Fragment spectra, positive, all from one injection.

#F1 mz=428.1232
#1 309.086, 100 <C17H13N2O4+>
#2 428.123, 53 <C24H18N3O5+ precursor>
#3 310.091, 24
#4 292.058, 22
#5 158.120, 20
#6 411.099, 7 <C24H15N2O5+ (loss of NH3)>
#7 383.103, 5 <C23H15N2O4+ (loss of CH3NO)>
#8 293.064, 4
-> Ion formula probably C24H18N3O5+. Observed at 220 s.

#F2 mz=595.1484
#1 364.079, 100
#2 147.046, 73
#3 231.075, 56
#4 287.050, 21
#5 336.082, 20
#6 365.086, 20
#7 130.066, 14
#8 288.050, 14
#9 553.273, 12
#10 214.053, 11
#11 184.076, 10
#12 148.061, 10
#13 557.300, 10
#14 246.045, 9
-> Ion formula probably C30H27O13+. This scan alone may not settle the call. Observed at 234 s.

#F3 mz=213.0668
#1 185.073, 100 <C11H9N2O+ (loss of CO)>
#2 213.067, 61 <C12H9N2O2+ precursor>
#3 186.058, 23
#4 130.068, 9
#5 158.061, 7 <C10H8NO+ (loss of C2HNO)>
#6 143.063, 5
-> Ion formula probably C12H9N2O2+. The call may need more than this one scan. Observed at 235 s.
Structure candidates for C12H8N2O2 [M+H]+, most likely first: 2-Amino-3H-phenoxazin-3-one, Nc1cc2nc3ccccc3oc-2cc1=O 49% | not listed 51%

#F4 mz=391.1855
#1 232.096, 100 <C13H14NO3+>
#2 178.053, 74
#3 166.052, 31 <C11H6N2+•>
#4 222.041, 28 <C10H8NO5+>
#5 234.112, 22 <C13H16NO3+>
#6 278.102, 22 <C14H16NO5+>
#7 194.047, 21 <C9H8NO4+>
#8 165.020, 18 <C8H5O4+>
#9 233.101, 15
#10 179.055, 14
#11 164.038, 13
#12 250.107, 11 <C13H16NO4+>
#13 204.030, 10 <C10H6NO4+>
#14 389.246, 9
-> Ion formula probably C20H27N2O6+. Observed at 236 s.

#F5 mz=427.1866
#1 266.082, 100 <C16H12NO3+>
#2 234.112, 75 <C13H16NO3+>
#3 178.053, 46
#4 192.067, 27 <C10H10NO3+>
#5 267.084, 24
#6 235.117, 13
#7 198.185, 12
#8 268.085, 8
#9 264.065, 4
-> Ion formula probably C23H27N2O6+. This scan alone may not settle the call. Observed at 237 s.

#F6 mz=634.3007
#1 177.032, 100
#2 293.210, 32 <C13H29N2O5+>
#3 181.062, 25 <C8H9N2O3+>
#4 130.054, 23 <C8H6N2+•>
#5 209.117, 23 <C10H15N3O2+•>
#6 256.094, 22 <C10H14N3O5+>
#7 178.027, 19 <C9H6O4+•>
#8 306.076, 19
#9 145.065, 19 <C10H9O+>
#10 213.126, 16 <C13H15N3+•>
#11 155.081, 14
#12 95.054, 14
#13 266.080, 13 <C11H12N3O5+>
#14 322.070, 12
-> Ion formula probably C28H48N3O11S+. Observed at 238 s.

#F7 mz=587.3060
#1 213.124, 100 <C10H17N2O3+>
#2 234.114, 90 <C13H16NO3+>
#3 262.107, 28
#4 116.076, 11
#5 214.127, 10
#6 178.051, 9 <C9H8NO3+>
#7 235.117, 8
#8 232.098, 6 <C13H14NO3+>
#9 263.110, 6
-> Ion formula probably C30H43N4O8+. This ion alone may not settle the call. Observed at 239 s.

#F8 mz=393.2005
#1 234.112, 100
#2 178.052, 61 <C9H8NO3+>
#3 192.068, 27 <C13H8N2+•>
#4 235.117, 13
#5 232.094, 8
#6 179.055, 7
#7 166.054, 6
#8 278.101, 5
-> Ion formula probably C20H29N2O6+. Observed at 239 s.

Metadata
Sample origin: Trachymyrmex septentrionalis fungus garden with Trichoderma
Mass spectrometer: impact
Extract: dichloromethane-methanol 2:1
Material: fungus garden
Project: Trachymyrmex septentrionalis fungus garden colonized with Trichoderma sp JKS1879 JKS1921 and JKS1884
Tags: Fungus garden, Trichoderma
